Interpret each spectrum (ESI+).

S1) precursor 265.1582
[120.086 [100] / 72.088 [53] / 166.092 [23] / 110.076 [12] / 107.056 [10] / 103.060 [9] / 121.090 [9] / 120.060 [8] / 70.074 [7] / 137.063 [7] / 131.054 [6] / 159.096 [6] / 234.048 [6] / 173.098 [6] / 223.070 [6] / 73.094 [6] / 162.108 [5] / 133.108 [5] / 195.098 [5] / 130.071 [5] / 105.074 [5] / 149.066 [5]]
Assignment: Best ion formula, uncertain: C14H21N2O3+. This scan alone may not settle the call. Some main peaks are unassigned, so the spectrum may be mixed. tR 3.5 min.

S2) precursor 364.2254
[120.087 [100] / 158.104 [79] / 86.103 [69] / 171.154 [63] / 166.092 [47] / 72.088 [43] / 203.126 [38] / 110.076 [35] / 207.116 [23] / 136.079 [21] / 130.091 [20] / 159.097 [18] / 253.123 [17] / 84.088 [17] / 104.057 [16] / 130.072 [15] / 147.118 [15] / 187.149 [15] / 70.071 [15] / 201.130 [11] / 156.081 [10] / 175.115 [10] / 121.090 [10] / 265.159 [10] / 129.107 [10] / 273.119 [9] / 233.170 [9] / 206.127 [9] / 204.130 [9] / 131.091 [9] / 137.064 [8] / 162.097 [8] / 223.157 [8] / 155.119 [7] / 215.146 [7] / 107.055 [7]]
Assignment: Best ion formula, uncertain: C19H30N3O4+. This scan alone may not settle the call. Some main peaks are unassigned, so the spectrum may be mixed. tR 3.5 min.

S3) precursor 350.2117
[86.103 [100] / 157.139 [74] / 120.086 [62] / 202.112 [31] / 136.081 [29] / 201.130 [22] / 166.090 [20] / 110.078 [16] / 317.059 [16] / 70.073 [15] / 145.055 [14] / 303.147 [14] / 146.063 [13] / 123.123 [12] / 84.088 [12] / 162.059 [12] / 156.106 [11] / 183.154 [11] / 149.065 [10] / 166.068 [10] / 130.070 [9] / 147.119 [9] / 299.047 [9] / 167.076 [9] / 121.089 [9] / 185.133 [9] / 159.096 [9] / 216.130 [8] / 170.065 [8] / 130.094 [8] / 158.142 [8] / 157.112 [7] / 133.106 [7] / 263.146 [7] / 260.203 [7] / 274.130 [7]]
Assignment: Best ion formula, uncertain: C18H28N3O4+. This scan alone may not settle the call. Some main peaks are unassigned, so the spectrum may be mixed. tR 3.5 min.

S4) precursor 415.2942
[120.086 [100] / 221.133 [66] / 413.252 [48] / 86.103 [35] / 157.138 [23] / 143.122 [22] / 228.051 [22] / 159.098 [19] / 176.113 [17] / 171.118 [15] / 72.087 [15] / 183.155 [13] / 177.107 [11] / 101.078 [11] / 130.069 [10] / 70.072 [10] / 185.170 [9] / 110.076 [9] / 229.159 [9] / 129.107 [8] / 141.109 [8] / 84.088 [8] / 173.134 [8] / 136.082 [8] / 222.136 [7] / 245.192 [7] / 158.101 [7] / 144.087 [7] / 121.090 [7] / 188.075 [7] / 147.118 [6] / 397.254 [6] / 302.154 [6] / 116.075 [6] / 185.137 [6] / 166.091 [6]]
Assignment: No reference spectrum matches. No formula scored well. By mass alone: 173.134 C13H17+, 147.118 C11H15+. tR 3.7 min.

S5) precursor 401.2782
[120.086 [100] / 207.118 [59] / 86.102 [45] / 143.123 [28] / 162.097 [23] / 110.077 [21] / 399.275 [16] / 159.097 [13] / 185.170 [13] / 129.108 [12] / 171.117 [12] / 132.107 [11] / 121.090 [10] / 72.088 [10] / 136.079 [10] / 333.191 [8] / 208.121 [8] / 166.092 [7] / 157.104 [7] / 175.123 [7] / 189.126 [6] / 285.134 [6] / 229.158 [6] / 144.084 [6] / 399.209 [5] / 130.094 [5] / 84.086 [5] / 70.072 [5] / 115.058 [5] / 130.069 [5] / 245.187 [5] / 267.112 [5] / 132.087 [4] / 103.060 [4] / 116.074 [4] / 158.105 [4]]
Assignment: The ion is C19H37N4O5+. This scan alone may not settle the call. tR 3.7 min.

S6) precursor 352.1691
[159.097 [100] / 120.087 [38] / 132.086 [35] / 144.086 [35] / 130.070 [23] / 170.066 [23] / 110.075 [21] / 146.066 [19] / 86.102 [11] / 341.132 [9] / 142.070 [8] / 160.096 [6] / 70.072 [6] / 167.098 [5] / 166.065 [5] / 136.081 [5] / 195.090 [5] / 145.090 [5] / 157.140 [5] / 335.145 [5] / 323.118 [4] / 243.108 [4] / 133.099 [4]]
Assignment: Likely Trp-Phe, NC(Cc1c[nH]c2ccccc12)C(=O)NC(Cc1ccccc1)C(=O)O or a close isomer (C20H21N3O3, [M+H]+). Some main peaks are unassigned, so the spectrum may be mixed. tR 3.8 min.

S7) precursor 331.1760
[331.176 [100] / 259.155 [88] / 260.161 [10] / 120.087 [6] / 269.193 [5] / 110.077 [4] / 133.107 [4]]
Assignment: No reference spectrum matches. Ranked ion formulas (unconfirmed): C20H27O2S+ (56% of fragment height). tR 3.8 min.

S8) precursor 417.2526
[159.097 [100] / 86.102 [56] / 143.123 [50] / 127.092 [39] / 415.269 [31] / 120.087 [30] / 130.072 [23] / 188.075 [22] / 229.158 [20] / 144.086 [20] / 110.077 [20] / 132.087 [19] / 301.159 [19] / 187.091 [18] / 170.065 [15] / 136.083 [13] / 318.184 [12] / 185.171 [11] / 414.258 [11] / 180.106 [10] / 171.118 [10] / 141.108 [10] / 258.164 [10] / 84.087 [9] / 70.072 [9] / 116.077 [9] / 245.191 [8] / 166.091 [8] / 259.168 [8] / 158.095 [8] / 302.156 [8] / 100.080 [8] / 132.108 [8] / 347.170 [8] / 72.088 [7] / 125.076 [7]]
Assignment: The ion is C22H33N4O4+. Some main peaks are unassigned, so the spectrum may be mixed. tR 3.9 min.

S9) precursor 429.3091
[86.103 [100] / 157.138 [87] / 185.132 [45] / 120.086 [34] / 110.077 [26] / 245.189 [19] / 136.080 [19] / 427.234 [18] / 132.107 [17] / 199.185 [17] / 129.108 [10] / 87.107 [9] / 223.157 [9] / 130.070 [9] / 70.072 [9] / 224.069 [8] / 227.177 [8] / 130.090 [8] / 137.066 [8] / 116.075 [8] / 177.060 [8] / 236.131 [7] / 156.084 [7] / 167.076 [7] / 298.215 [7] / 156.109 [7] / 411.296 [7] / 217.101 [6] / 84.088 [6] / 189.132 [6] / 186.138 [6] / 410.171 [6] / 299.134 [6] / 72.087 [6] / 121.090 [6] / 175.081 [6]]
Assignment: Likely formula C21H40N4O5 ([M+H]+, ion C21H41N4O5+). Some main peaks are unassigned, so the spectrum may be mixed. tR 3.9 min.

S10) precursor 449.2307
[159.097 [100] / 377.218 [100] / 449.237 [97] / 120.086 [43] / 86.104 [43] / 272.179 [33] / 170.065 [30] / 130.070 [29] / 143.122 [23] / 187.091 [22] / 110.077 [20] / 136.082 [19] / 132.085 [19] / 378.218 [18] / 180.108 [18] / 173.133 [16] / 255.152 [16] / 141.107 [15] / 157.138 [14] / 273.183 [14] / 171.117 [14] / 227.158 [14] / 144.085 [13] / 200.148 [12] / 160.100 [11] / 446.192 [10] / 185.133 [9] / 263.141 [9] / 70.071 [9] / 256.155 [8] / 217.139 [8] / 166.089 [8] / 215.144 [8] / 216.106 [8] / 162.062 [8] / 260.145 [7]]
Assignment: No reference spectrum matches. No formula scored well. tR 3.9 min.

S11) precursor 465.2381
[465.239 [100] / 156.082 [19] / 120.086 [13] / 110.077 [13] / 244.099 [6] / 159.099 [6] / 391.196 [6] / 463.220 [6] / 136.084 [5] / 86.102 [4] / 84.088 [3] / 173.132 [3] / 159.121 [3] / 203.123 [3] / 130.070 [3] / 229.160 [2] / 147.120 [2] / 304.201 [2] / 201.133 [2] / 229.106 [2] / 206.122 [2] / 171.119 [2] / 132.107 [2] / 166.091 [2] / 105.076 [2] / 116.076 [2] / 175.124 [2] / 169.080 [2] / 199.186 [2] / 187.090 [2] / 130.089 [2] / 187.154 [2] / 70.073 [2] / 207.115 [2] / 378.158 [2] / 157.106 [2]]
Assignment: Best ion formula, uncertain: C25H34N2NaO5+. This ion alone may not settle the call. tR 3.9 min.

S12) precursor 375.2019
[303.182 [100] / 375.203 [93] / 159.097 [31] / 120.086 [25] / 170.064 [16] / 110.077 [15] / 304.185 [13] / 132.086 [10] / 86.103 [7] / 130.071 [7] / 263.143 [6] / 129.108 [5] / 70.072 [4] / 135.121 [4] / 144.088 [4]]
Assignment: Likely formula C16H32O8 ([M+Na]+, ion C16H32NaO8+). tR 3.9 min.

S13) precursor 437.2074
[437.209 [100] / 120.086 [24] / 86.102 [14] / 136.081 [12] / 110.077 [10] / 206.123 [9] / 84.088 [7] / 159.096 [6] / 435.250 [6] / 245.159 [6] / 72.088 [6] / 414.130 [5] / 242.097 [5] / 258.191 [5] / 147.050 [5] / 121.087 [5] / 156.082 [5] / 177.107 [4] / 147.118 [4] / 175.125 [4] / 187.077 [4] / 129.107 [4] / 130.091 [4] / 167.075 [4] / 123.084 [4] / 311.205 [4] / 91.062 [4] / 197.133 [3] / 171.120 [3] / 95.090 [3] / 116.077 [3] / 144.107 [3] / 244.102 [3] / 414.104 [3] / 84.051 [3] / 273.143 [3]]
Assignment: Best ion formula, uncertain: C23H30N2NaO5+. This ion alone may not settle the call. tR 3.9 min.

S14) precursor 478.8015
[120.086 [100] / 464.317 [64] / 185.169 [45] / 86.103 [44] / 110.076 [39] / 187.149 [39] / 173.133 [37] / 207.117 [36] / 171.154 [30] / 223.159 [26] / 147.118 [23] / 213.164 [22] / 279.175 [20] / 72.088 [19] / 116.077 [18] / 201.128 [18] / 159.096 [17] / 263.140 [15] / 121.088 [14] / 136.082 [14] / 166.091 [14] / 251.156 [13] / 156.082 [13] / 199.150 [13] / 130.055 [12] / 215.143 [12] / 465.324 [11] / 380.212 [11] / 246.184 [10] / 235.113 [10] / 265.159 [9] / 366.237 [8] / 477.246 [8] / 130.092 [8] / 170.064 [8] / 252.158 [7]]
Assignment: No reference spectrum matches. No formula scored well. By mass alone: 156.082 C11H10N+, 147.118 C11H15+. tR 4.1 min.

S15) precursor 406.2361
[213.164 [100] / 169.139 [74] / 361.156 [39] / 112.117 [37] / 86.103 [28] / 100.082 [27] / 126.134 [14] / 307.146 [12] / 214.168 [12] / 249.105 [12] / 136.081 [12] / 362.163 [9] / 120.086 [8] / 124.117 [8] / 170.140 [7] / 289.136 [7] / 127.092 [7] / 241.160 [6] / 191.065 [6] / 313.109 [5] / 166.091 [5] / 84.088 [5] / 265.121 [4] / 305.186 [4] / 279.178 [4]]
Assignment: Best ion formula, uncertain: C21H32N3O5+. This scan alone may not settle the call. Some main peaks are unassigned, so the spectrum may be mixed. tR 4.1 min.

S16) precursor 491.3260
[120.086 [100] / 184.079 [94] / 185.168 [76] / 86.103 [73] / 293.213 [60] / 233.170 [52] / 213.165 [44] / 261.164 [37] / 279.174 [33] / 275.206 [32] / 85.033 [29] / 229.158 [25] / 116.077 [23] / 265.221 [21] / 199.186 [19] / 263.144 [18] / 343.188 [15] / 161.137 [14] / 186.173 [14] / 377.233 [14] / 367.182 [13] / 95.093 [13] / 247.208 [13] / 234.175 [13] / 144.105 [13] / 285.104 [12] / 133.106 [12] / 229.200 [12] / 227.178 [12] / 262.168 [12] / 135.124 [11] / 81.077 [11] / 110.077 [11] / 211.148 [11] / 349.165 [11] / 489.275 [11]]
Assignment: Likely formula C26H42N4O5 ([M+H]+, ion C26H43N4O5+). tR 4.3 min.

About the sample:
Organism: Mus musculus
Acquired on: impact
Sample: infection phase: post; extract: 50% methanol; treatment: uninfected control; material: feces; method: LC-MS C18 positive ESI, maXis Impact; health: healthy; time: day 24 post-infection; latitude and longitude as deposited: 32.84 N, 117.26 W
